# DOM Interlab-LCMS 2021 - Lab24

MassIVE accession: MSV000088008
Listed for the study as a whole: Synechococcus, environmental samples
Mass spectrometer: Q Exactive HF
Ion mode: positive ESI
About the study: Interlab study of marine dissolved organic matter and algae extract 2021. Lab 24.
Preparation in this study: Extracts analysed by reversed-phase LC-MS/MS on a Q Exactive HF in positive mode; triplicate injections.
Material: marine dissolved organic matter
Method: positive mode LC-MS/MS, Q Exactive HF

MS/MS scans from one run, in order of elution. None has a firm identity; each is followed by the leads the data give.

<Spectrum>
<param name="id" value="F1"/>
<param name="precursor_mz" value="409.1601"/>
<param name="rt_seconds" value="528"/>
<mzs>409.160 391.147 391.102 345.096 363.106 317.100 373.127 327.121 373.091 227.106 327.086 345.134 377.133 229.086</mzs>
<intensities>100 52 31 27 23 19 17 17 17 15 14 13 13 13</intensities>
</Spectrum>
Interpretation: Reads as metal adduct ion.

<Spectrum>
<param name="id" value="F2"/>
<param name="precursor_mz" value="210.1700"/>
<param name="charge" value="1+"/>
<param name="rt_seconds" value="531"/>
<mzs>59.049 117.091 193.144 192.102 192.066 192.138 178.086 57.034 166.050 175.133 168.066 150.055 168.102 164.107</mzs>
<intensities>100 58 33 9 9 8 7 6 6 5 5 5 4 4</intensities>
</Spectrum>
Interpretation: C9H24NO4+; most likely C9H20O4 as [M+NH4]+. No structure assigned. Class: Organooxygen compounds. A better scan would help confirm this.
Assigned peaks: 57.034 C3H5O+ (loss of C6H19NO3); 59.049 C3H7O+ (loss of C6H17NO3); 117.091 C6H13O2+ (loss of C3H11NO2); 175.133 C9H19O3+ (loss of H2O + NH3); 193.144 C9H21O4+ (loss of NH3)

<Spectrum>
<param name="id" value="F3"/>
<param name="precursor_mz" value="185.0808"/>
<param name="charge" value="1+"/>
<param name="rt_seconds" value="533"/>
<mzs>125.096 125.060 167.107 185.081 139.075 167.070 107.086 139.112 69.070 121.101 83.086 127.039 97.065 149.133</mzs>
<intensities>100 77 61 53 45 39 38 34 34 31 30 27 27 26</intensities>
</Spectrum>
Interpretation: C9H13O4+; most likely C9H12O4 as [M+H]+. No structure assigned.
Assigned peaks: 69.070 C5H9+ (loss of C4H4O4); 83.086 C6H11+ (loss of C3H2O4); 97.065 C6H9O+ (loss of C3H4O3); 107.086 C8H11+ (loss of CH2O4); 125.060 C7H9O2+ (loss of C2H4O2); 127.039 C6H7O3+ (loss of C3H6O); 139.075 C8H11O2+ (loss of CH2O2); 167.070 C9H11O3+ (loss of H2O); 185.081 C9H13O4+ (precursor)

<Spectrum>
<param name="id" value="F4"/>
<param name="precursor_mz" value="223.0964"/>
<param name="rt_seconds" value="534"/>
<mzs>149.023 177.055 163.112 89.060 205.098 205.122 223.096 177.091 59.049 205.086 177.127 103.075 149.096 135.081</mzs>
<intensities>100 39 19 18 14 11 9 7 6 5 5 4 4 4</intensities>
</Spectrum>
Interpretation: Tentatively Diethyl phthalate, CCOC(=O)c1ccccc1C(=O)OCC or a related isomer (C12H14O4, [M+H]+).
Assigned peaks: 59.049 C3H7O+ (loss of C9H8O3); 89.060 C4H9O2+ (loss of C8H6O2); 103.075 C5H11O2+ (loss of C7H4O2); 149.023 C8H5O3+ (loss of C4H10O); 177.055 C10H9O3+ (loss of C2H6O); 177.091 C11H13O2+ (loss of CH2O2); 205.086 C12H13O3+ (loss of H2O); 223.096 C12H15O4+ (precursor)
Structure candidates for C12H14O4 [M+H]+, most likely first: Diethyl phthalate, CCOC(=O)c1ccccc1C(=O)OCC 0.22; none of these 0.78

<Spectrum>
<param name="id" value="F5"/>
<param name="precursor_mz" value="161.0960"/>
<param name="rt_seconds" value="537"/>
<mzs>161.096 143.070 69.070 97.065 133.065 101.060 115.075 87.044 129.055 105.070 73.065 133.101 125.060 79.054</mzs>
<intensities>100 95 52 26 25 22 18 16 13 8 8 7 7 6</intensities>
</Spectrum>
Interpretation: Composition C11H13O+; not identified further.

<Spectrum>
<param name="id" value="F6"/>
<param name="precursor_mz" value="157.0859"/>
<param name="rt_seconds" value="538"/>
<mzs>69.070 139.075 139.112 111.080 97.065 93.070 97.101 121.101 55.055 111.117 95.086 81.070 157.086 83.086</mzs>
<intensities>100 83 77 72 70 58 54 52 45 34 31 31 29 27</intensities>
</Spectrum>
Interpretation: C8H13O3+; most likely C8H12O3 as [M+H]+. No structure assigned.
Assigned peaks: 55.055 C4H7+ (loss of C4H6O3); 69.070 C5H9+ (loss of C3H4O3); 81.070 C6H9+ (loss of C2H4O3); 83.086 C6H11+ (loss of C2H2O3); 93.070 C7H9+ (loss of CH2O2 + H2O); 95.086 C7H11+ (loss of CH2O3); 97.065 C6H9O+ (loss of C2H4O2); 111.080 C7H11O+ (loss of CH2O2); 139.075 C8H11O2+ (loss of H2O); 157.086 C8H13O3+ (precursor)

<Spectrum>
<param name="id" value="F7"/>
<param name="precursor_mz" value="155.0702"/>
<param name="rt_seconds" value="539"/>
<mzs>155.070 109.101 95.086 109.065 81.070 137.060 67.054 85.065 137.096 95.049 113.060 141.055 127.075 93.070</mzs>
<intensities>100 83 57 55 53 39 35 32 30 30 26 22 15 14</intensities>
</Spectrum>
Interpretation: C8H11O3+; most likely C8H10O3 as [M+H]+. No structure assigned.
Assigned peaks: 67.054 C5H7+ (loss of C3H4O3); 81.070 C6H9+ (loss of C2H2O3); 85.065 C5H9O+ (loss of C3H2O2); 93.070 C7H9+ (loss of CH2O3); 95.049 C6H7O+ (loss of C2H4O2); 109.065 C7H9O+ (loss of CH2O2); 113.060 C6H9O2+ (loss of C2H2O); 127.075 C7H11O2+ (loss of CO); 137.060 C8H9O2+ (loss of H2O); 141.055 C7H9O3+ (loss of CH2); 155.070 C8H11O3+ (precursor)

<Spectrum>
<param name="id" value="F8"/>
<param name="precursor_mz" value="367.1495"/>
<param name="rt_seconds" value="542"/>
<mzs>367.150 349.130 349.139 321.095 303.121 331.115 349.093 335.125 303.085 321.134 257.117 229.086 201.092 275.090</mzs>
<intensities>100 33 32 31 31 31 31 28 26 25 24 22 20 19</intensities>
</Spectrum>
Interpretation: Composition C17H23N2O7+; not identified further. This ion alone may not settle the call.
Assigned peaks: 201.092 C13H13O2+ (loss of C4H10N2O5); 229.086 C14H13O3+ (loss of C3H10N2O4); 257.117 C16H17O3+ (loss of CH6N2O4); 335.125 C16H19N2O6+ (loss of CH4O); 349.139 C17H21N2O6+ (loss of H2O); 367.150 C17H23N2O7+ (precursor)

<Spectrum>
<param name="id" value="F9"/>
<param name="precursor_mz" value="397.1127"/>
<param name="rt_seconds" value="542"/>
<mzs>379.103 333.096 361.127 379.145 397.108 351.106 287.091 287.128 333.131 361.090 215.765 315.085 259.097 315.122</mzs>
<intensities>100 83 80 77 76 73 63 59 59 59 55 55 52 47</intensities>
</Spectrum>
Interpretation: C18H21O10+; most likely C18H20O10 as [M+H]+. No structure assigned.
Assigned peaks: 259.097 C15H15O4+ (loss of C3H6O6); 287.091 C16H15O5+ (loss of C2H6O5); 333.096 C17H17O7+ (loss of CH2O2 + H2O); 379.103 C18H19O9+ (loss of H2O)

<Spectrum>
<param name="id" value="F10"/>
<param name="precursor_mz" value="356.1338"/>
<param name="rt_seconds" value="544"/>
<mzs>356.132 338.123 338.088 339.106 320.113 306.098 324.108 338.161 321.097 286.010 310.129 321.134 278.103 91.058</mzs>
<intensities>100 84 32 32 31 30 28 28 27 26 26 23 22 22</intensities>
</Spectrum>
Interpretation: Tentative composition C16H22NO8+.
Assigned peaks: 278.103 C14H16NO5+ (loss of C2H6O3); 306.098 C15H16NO6+ (loss of CH6O2); 310.129 C15H20NO6+ (loss of CH2O2); 320.113 C16H18NO6+ (loss of 2 H2O); 321.097 C16H17O7+ (loss of H2O + NH3); 324.108 C15H18NO7+ (loss of CH4O); 338.123 C16H20NO7+ (loss of H2O); 356.132 C16H22NO8+ (precursor)

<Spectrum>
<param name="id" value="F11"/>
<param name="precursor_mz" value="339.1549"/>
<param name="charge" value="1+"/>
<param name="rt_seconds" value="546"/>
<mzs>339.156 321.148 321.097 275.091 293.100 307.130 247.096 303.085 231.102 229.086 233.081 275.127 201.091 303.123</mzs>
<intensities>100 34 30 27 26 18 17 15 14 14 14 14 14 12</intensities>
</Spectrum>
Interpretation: Tentative composition C16H23N2O6+. This ion alone may not settle the call.
Assigned peaks: 201.091 C13H13O2+ (loss of C3H10N2O4); 229.086 C14H13O3+ (loss of C2H10N2O3); 231.102 C14H15O3+ (loss of C2H8N2O3); 233.081 C13H13O4+ (loss of C3H10N2O2); 247.096 C14H15O4+ (loss of C2H8N2O2); 275.091 C15H15O5+ (loss of CH8N2O); 307.130 C15H19N2O5+ (loss of CH4O); 339.156 C16H23N2O6+ (precursor)

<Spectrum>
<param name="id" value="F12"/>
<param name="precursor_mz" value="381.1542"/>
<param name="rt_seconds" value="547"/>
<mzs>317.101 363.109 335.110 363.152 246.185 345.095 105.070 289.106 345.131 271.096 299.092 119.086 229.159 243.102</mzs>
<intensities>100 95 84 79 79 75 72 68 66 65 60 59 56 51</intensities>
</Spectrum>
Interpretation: C19H25O8+; most likely C19H24O8 as [M+H]+. No structure assigned.
Assigned peaks: 105.070 C8H9+; 119.086 C9H11+; 229.159 C16H21O+ (loss of C3H4O7); 243.102 C15H15O3+ (loss of C4H10O5); 271.096 C16H15O4+ (loss of C3H10O4); 299.092 C17H15O5+ (loss of C2H10O3)

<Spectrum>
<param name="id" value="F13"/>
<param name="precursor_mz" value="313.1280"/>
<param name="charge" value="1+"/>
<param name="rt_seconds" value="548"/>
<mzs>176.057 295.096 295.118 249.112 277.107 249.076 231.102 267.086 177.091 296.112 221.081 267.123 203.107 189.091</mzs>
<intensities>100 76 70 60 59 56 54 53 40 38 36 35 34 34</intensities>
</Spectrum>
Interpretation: C15H21O7+; most likely C15H20O7 as [M+H]+. No structure assigned.
Assigned peaks: 177.091 C11H13O2+ (loss of C4H8O5); 189.091 C12H13O2+ (loss of C3H8O5); 203.107 C13H15O2+ (loss of C2H6O5); 221.081 C12H13O4+ (loss of C3H8O3); 231.102 C14H15O3+ (loss of CH6O4); 249.076 C13H13O5+ (loss of C2H8O2); 249.112 C14H17O4+ (loss of CH2O2 + H2O); 267.086 C13H15O6+ (loss of C2H6O); 267.123 C14H19O5+ (loss of CH2O2); 277.107 C15H17O5+ (loss of 2 H2O); 295.118 C15H19O6+ (loss of H2O)

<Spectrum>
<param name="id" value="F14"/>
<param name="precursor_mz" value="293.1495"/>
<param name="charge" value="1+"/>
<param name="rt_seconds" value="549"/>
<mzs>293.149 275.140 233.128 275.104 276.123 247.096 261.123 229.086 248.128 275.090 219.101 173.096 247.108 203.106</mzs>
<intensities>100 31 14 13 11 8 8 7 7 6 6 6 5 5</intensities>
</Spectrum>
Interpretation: C15H21N2O4+; most likely C15H20N2O4 as [M+H]+. No structure assigned.
Assigned peaks: 173.096 C12H13O+ (loss of C3H8N2O3); 203.106 C13H15O2+ (loss of C2H6N2O2); 219.101 C13H15O3+ (loss of C2H6N2O); 229.086 C14H13O3+ (loss of CH8N2O); 233.128 C13H17N2O2+ (loss of C2H4O2); 247.096 C14H15O4+ (loss of CH6N2); 247.108 C13H15N2O3+ (loss of C2H6O); 248.128 C14H18NO3+ (loss of CH3NO); 261.123 C14H17N2O3+ (loss of CH4O); 275.140 C15H19N2O3+ (loss of H2O); 276.123 C15H18NO4+ (loss of NH3); 293.149 C15H21N2O4+ (precursor)
Structure candidates for C15H20N2O4 [M+H]+, most likely first: Bripiodionen, CC(C)C1OC(=C2C(=O)C(CC(N)=O)N=C2O)C=CC1C 0.41; Epiderstatin, CC1CC(C)C(O)=NC1=CC(=O)CC1CC(=O)N=C(O)C1 0.18; CC12C(=O)N3CCCN4C(=O)C1(C)C1(C)C4(O)OC3C21C 0.04; CC1(C)CC(=O)C(C(=N)CC2CC(=O)NC(=O)C2)=C(O)C1 0.04; none of these 0.33

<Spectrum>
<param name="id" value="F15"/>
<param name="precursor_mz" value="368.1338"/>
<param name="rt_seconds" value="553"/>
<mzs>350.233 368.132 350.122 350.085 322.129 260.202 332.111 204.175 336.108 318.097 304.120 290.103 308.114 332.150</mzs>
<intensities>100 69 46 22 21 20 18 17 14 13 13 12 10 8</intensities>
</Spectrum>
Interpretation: Tentative composition C17H22NO8+.

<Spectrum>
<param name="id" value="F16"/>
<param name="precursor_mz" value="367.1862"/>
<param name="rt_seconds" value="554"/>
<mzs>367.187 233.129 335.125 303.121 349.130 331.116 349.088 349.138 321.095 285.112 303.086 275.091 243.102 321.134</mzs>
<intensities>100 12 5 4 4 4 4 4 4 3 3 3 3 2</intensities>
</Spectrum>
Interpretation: Tentative composition C18H27N2O6+. This ion alone may not settle the call.
Assigned peaks: 233.129 C13H17N2O2+ (loss of C5H10O4); 243.102 C15H15O3+ (loss of C3H12N2O3); 275.091 C15H15O5+ (loss of C3H12N2O); 285.112 C17H17O4+ (loss of CH10N2O2); 321.134 C17H21O6+ (loss of CH6N2); 367.187 C18H27N2O6+ (precursor)

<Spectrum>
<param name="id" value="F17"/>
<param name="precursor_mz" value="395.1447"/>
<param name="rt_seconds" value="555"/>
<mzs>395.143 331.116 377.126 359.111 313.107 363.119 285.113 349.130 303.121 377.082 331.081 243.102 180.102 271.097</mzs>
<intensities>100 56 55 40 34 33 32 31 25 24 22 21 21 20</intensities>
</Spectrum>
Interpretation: Reads as metal adduct ion.

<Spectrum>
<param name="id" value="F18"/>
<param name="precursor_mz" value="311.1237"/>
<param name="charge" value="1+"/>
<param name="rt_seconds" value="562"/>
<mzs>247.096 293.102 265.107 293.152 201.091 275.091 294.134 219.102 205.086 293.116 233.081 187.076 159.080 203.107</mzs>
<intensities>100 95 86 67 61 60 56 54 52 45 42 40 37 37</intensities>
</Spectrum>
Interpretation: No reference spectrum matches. No formula scored well.

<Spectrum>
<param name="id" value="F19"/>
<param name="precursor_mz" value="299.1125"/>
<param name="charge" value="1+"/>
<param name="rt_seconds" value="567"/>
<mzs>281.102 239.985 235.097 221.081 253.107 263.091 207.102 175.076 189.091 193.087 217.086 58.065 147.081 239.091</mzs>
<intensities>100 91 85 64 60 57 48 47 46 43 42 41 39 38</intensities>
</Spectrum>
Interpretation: C14H19O7+; most likely C14H18O7 as [M+H]+. No structure assigned.
Assigned peaks: 147.081 C10H11O+ (loss of C4H8O6); 175.076 C11H11O2+ (loss of C3H8O5); 189.091 C12H13O2+ (loss of C2H6O5); 193.087 C11H13O3+ (loss of C3H6O4); 207.102 C12H15O3+ (loss of C2H4O4); 217.086 C13H13O3+ (loss of CH6O4); 221.081 C12H13O4+ (loss of C2H6O3); 235.097 C13H15O4+ (loss of CH2O2 + H2O); 239.091 C12H15O5+ (loss of C2H4O2); 253.107 C13H17O5+ (loss of CH2O2); 263.091 C14H15O5+ (loss of 2 H2O); 281.102 C14H17O6+ (loss of H2O)

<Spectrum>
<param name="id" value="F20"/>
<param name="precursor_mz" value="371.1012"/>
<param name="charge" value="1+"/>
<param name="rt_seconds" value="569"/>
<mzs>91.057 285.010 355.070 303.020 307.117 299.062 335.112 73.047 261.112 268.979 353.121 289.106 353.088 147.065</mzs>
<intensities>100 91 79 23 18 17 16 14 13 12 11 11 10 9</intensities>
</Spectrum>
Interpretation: Tentatively COC(=O)CCN1CCN(c2cccc(SC(F)(F)F)c2)CC1 or a related isomer (C15H19F3N2O2S, [M+Na]+).

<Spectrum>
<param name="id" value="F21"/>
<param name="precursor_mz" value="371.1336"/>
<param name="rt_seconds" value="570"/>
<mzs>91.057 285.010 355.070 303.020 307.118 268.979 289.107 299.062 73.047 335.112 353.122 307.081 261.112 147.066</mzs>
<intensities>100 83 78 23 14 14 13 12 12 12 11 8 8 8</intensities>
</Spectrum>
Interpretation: Reads as siloxane background ion.

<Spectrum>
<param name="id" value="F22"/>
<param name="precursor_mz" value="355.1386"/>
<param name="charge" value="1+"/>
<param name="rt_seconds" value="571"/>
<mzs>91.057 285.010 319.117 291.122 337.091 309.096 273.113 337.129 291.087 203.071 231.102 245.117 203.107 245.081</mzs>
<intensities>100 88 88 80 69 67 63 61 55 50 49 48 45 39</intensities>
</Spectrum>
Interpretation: C17H23O8+; most likely C17H22O8 as [M+H]+. No structure assigned.
Assigned peaks: 203.071 C12H11O3+ (loss of C5H12O5); 203.107 C13H15O2+ (loss of C4H8O6); 231.102 C14H15O3+ (loss of C3H8O5); 245.081 C14H13O4+ (loss of C3H10O4); 245.117 C15H17O3+ (loss of C2H6O5); 273.113 C16H17O4+ (loss of CH6O4); 291.087 C15H15O6+ (loss of C2H8O2); 291.122 C16H19O5+ (loss of CH2O2 + H2O); 337.129 C17H21O7+ (loss of H2O)

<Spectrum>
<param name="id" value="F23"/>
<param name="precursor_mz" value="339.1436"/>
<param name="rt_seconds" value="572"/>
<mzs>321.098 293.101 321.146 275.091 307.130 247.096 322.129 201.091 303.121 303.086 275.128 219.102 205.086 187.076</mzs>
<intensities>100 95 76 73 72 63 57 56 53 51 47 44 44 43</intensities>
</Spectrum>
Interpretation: C17H23O7+; most likely C17H22O7 as [M+H]+. No structure assigned.
Assigned peaks: 187.076 C12H11O2+ (loss of C5H12O5); 201.091 C13H13O2+ (loss of C4H10O5); 205.086 C12H13O3+ (loss of C5H10O4); 219.102 C13H15O3+ (loss of C4H8O4); 247.096 C14H15O4+ (loss of C3H8O3); 275.091 C15H15O5+ (loss of C2H8O2); 275.128 C16H19O4+ (loss of CH2O2 + H2O); 293.101 C15H17O6+ (loss of C2H6O)

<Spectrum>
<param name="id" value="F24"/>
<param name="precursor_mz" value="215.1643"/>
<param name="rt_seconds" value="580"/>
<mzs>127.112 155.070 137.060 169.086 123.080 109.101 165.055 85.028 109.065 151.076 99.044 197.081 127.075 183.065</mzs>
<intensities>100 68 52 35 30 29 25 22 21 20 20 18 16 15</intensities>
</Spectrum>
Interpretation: C12H23O3+; most likely C12H22O3 as [M+H]+. No structure assigned.

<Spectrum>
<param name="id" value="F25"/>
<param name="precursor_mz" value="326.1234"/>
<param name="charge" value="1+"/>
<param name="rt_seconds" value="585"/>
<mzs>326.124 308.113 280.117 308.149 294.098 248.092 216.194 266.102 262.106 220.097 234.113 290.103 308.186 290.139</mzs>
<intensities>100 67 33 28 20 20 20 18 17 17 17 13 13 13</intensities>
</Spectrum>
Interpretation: C15H20NO7+; most likely C15H19NO7 as [M+H]+. No structure assigned.
Assigned peaks: 220.097 C12H14NO3+ (loss of C3H6O4); 234.113 C13H16NO3+ (loss of C2H4O4); 248.092 C13H14NO4+ (loss of C2H6O3); 266.102 C13H16NO5+ (loss of C2H4O2); 290.103 C15H16NO5+ (loss of 2 H2O); 294.098 C14H16NO6+ (loss of CH4O); 308.113 C15H18NO6+ (loss of H2O); 326.124 C15H20NO7+ (precursor)

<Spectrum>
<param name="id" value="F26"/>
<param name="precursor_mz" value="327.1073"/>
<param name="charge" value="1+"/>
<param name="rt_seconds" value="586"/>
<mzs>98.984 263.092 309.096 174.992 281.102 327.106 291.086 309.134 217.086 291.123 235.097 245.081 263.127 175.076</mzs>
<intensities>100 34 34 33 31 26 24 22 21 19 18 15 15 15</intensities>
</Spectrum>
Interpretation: C15H19O8+; most likely C15H18O8 as [M+H]+. No structure assigned.
Assigned peaks: 175.076 C11H11O2+ (loss of C4H8O6); 217.086 C13H13O3+ (loss of C2H6O5); 235.097 C13H15O4+ (loss of C2H4O4); 245.081 C14H13O4+ (loss of CH6O4); 263.092 C14H15O5+ (loss of CH2O2 + H2O); 281.102 C14H17O6+ (loss of CH2O2); 291.086 C15H15O6+ (loss of 2 H2O); 327.106 C15H19O8+ (precursor)

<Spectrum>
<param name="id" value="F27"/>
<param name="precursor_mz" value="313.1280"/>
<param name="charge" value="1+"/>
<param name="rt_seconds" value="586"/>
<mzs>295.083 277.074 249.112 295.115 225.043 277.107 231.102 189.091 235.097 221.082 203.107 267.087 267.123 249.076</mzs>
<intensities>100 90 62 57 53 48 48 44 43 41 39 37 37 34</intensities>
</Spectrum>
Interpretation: C15H21O7+; most likely C15H20O7 as [M+H]+. No structure assigned.
Assigned peaks: 189.091 C12H13O2+ (loss of C3H8O5); 203.107 C13H15O2+ (loss of C2H6O5); 221.082 C12H13O4+ (loss of C3H8O3); 231.102 C14H15O3+ (loss of CH6O4); 235.097 C13H15O4+ (loss of C2H6O3); 249.076 C13H13O5+ (loss of C2H8O2); 249.112 C14H17O4+ (loss of CH2O2 + H2O); 267.087 C13H15O6+ (loss of C2H6O); 267.123 C14H19O5+ (loss of CH2O2); 277.107 C15H17O5+ (loss of 2 H2O)

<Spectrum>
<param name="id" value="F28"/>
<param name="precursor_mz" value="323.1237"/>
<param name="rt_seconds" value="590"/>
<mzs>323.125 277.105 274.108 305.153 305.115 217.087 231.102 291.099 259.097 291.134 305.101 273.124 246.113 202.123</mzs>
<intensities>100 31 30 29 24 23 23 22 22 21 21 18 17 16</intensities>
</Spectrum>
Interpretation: Composition C15H19N2O6+; not identified further. A better scan would help confirm this.
Assigned peaks: 202.123 C13H16NO+ (loss of C2H3NO5); 217.087 C13H13O3+ (loss of C2H6N2O3); 231.102 C14H15O3+ (loss of CH4N2O3); 246.113 C14H16NO3+ (loss of CH3NO3); 291.099 C14H15N2O5+ (loss of CH4O); 323.125 C15H19N2O6+ (precursor)

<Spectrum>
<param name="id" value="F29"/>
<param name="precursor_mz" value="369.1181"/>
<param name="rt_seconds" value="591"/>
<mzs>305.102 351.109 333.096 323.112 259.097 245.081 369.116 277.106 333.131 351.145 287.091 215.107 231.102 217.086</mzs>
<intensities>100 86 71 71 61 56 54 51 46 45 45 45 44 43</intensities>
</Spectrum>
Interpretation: C17H21O9+; most likely C17H20O9 as [M+H]+. No structure assigned.
Assigned peaks: 215.107 C14H15O2+ (loss of C3H6O7); 217.086 C13H13O3+ (loss of C4H8O6); 231.102 C14H15O3+ (loss of C3H6O6); 245.081 C14H13O4+ (loss of C3H8O5); 259.097 C15H15O4+ (loss of C2H6O5); 277.106 C15H17O5+ (loss of C2H4O4); 287.091 C16H15O5+ (loss of CH6O4); 305.102 C16H17O6+ (loss of CH2O2 + H2O); 333.096 C17H17O7+ (loss of 2 H2O); 369.116 C17H21O9+ (precursor)
